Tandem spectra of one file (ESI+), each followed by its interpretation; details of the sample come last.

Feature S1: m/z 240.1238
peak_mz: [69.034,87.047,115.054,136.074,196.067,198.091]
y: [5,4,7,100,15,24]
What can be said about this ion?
Tentative formulas, best first: C12H18NO4+ (49% of fragment height). Retention 807 s.

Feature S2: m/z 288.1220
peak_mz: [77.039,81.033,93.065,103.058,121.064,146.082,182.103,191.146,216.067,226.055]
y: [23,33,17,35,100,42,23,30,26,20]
annotation: ["C6H5+","C5H5O+",null,null,"C8H9O+","C6H12NO3+",null,null,"C12H10NO3+ (C4H8O lost)",null]
Which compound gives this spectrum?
C16H18NO4+; most likely C16H17NO4 as [M+H]+. No structure assigned. Retention 807 s.

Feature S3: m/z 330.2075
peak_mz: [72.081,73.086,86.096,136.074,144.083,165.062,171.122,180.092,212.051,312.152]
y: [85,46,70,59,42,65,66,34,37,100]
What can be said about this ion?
Low-mass fragments fit 86.096 C5H12N+, 72.081 C4H10N+. Possible markers: 86.096 (leucine or isoleucine immonium). Retention 808 s.

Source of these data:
Source given for the study: vinegar
Acquired on: Agilent 5977B,  TripleTOF5600
Material: commercial vinegar
Data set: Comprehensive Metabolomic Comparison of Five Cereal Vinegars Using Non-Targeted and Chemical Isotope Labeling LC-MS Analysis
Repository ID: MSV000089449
